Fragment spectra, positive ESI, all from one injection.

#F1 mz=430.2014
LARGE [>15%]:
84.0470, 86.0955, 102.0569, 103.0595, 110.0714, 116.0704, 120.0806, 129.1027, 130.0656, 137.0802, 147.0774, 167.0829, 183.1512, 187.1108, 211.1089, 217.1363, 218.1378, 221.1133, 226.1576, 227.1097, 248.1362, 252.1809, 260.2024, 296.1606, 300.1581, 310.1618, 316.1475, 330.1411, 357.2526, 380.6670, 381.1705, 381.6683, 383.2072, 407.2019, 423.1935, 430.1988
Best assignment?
Small ions: 116.0704 C5H10NO2+, 102.0569 C4H8NO2+, 86.0955 C5H12N+. No formula scored well. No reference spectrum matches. Eluted at 229 s.

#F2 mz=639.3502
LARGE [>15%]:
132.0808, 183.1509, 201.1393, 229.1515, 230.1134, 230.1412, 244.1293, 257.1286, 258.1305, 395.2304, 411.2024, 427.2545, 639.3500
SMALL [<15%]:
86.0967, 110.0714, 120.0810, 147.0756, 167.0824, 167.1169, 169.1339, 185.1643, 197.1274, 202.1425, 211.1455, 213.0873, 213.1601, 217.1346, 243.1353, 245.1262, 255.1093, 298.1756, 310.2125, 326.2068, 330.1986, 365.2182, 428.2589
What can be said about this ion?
Fragment formulas: 257.1286 C15H17N2O2+, 244.1293 C10H18N3O4+, 230.1134 C9H16N3O4+, 201.1393 C13H17N2+, 183.1509 C10H19N2O+, 132.0808 C9H10N+. C33H47N6O7+; most likely C33H46N6O7 as [M+H]+. No structure assigned. (p = 0.88). Eluted at 234 s.

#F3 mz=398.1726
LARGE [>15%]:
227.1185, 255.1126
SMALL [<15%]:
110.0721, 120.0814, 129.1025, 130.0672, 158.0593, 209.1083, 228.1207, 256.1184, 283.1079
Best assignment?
Fragments: 255.1126 C15H15N2O2+, 227.1185 C14H15N2O+, 209.1083 C14H13N2+, 158.0593 C10H8NO+. C21H24N3O5+; most likely C21H23N3O5 as [M+H]+. No structure assigned. (p = 0.78). Eluted at 235 s.
Candidates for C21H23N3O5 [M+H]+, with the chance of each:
  O=C(Cc1c[nH]c2ccccc12)C(=O)N1CCCC1C(=O)N1CCCC1C(=O)O (in silico), p=0.21
  other, p=0.79

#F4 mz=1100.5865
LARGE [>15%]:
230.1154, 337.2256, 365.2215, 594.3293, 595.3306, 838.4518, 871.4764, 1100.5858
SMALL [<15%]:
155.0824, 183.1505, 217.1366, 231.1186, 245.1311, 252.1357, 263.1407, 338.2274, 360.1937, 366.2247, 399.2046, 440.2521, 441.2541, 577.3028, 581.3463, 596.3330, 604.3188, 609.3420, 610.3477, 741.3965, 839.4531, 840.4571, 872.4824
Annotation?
The ion is C55H78N11O13+. (p = 0.98). Eluted at 236 s.

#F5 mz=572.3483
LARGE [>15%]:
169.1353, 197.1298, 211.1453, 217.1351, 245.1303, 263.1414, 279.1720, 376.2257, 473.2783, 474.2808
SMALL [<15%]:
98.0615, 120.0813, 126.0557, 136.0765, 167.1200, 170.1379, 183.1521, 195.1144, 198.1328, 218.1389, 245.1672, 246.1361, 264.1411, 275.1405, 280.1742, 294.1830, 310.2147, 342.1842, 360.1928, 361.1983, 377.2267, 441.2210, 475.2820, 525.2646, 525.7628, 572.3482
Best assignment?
[M+H]+ of C30H45N5O6; a weak lead is CC(C)CC(NC(=O)C(Cc1ccccc1)NC(=O)C1CCCN1C(=O)C1CCCN1C(=O)C(N)C(C)C)C(=O)O or something close to it. Class: Polypeptides. (p = 0.54). Eluted at 236 s.
Candidates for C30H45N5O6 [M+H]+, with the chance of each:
  CC(C)CC(NC(=O)C(Cc1ccccc1)NC(=O)C1CCCN1C(=O)C1CCCN1C(=O)C(N)C(C)C)C(=O)O, p=0.54
  CCC(C)C(NC(=O)C(Cc1ccccc1)NC(=O)C1CCCN1C(=O)C1CCCN1C(=O)C(N)C(C)C)C(=O)O (in silico), p=0.05
  other, p=0.41

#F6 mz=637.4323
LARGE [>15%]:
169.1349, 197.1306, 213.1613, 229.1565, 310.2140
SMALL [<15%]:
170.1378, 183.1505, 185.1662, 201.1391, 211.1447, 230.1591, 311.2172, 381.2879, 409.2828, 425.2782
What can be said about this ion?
C32H57N6O7+; most likely C32H56N6O7 as [M+H]+. No structure assigned. (p = 0.83). Eluted at 236 s.

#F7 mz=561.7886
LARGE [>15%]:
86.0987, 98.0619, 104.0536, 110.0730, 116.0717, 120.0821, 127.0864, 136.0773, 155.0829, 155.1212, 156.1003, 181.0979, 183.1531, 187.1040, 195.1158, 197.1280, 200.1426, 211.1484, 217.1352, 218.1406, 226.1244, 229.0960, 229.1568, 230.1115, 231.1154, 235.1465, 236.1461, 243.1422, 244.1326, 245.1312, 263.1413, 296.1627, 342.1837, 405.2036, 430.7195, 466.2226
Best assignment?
Small ions: 116.0717 C5H10NO2+, 98.0619 C5H8NO+. No formula scored well. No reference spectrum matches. Eluted at 238 s.

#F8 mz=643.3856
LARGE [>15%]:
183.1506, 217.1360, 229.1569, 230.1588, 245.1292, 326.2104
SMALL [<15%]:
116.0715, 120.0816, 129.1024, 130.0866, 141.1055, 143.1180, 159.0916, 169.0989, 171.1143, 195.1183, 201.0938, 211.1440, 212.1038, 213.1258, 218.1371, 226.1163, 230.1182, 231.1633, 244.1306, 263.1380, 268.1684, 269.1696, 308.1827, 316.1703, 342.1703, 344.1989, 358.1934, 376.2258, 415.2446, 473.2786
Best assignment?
Tentative composition C33H51N6O7+. A better scan would help confirm this. (p = 0.73). Eluted at 240 s.

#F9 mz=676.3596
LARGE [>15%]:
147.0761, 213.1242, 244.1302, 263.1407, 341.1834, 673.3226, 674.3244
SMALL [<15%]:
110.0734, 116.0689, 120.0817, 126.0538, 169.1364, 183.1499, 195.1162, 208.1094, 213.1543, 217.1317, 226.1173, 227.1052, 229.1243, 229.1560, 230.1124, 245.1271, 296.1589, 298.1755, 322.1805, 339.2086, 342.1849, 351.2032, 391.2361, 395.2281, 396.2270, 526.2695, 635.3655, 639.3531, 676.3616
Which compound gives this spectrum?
Tentative composition C35H51N5NaO7+. This ion alone may not settle the call. (p = 0.70). Eluted at 241 s.

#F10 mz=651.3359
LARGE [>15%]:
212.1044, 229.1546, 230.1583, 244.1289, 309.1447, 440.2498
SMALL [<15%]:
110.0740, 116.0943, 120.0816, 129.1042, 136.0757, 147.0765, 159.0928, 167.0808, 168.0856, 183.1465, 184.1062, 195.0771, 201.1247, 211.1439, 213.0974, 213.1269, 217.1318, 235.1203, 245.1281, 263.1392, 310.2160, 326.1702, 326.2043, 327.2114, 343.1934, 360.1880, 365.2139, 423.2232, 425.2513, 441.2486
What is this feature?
C30H47N6O10+; most likely C30H46N6O10 as [M+H]+. No structure assigned. A better scan would help confirm this. (p = 0.82). Eluted at 243 s.

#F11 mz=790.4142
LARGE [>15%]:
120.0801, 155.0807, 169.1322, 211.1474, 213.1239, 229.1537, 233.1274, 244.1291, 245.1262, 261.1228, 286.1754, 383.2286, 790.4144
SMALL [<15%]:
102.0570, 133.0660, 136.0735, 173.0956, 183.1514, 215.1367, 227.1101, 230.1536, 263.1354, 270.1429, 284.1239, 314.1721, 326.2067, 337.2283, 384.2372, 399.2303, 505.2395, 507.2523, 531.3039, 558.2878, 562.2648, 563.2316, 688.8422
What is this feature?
Main product ions: 229.1537 C11H21N2O3+, 155.0807 C7H11N2O2+. C41H56N7O9+; most likely C41H55N7O9 as [M+H]+. No structure assigned. (p = 0.75). Eluted at 243 s.
Candidates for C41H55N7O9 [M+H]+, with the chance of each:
  CCC(C)C(NC(=O)C1CCCN1C(=O)CNC(=O)C1CCCN1C(=O)C(Cc1ccccc1)NC(=O)C1CCCN1C(=O)C(N)Cc1ccc(O)cc1)C(=O)O, p=0.48
  CCC(C)C(NC(=O)C1CCCN1C(=O)C(Cc1ccccc1)NC(=O)C1CCCN1C(=O)CNC(=O)C1CCCN1C(=O)C(N)Cc1ccc(O)cc1)C(=O)O, p=0.09
  other, p=0.43

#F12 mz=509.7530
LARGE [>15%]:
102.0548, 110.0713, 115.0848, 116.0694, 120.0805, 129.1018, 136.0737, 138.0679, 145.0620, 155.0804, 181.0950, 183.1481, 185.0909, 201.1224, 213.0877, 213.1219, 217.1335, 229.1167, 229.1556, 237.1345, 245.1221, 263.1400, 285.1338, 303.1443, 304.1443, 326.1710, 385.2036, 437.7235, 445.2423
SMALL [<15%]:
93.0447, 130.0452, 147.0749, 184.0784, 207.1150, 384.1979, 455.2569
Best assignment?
Small ions: 147.0749 C5H11N2O3+, 116.0694 C5H10NO2+, 102.0548 C4H8NO2+. No formula scored well. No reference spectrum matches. Eluted at 244 s.

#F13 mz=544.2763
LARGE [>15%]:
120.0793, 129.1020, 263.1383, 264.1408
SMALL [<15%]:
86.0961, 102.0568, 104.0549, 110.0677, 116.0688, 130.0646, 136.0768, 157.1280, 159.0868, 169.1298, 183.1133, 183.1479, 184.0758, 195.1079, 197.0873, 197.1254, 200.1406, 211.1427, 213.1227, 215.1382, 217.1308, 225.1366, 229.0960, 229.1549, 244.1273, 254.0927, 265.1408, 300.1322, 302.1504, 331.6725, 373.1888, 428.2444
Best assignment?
Small ions: 116.0688 C5H10NO2+, 102.0568 C4H8NO2+, 86.0961 C5H12N+. No formula scored well. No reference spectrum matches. Eluted at 245 s.

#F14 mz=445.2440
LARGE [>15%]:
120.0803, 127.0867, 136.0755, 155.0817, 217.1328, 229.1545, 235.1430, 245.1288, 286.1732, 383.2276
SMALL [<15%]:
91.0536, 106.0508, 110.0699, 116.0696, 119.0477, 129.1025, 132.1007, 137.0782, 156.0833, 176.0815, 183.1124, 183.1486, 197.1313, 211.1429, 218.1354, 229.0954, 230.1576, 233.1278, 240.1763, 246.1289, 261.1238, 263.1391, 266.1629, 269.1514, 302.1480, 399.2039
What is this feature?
Losses from the precursor: C2H6O to 399.2039. Small ions: 116.0696 C5H10NO2+. Formula candidates: C23H33N4O5+, score 0.12. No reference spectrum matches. Eluted at 246 s.

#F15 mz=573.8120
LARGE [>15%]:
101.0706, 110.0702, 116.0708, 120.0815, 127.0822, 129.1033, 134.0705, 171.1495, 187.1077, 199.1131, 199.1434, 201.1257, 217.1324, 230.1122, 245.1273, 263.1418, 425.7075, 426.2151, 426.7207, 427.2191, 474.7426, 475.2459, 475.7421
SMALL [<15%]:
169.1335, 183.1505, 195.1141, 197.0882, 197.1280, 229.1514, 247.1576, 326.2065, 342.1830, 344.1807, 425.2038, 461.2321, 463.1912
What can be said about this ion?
Small ions: 116.0708 C5H10NO2+, 101.0706 C4H9N2O+. No formula scored well. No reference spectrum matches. Eluted at 249 s.

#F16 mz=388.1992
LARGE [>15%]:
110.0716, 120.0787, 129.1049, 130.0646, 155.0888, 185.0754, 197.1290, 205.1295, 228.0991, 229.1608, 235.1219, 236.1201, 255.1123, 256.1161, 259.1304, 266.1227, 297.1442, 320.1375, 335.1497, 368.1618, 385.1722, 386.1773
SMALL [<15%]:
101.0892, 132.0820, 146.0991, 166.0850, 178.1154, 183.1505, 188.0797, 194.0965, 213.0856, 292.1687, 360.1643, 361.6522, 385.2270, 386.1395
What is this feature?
Losses from the precursor: C5H8 to 320.1375. Formula candidates: C18H30NO8+, score 0.13. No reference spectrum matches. Eluted at 249 s.

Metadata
Source given for the study: environmental samples
Acquired on: maXis
Preparation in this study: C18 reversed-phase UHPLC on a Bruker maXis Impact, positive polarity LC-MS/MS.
Setting: cave
Material: bacterial isolate
Title: Cave Bacteria Metabolic Profiling
Repository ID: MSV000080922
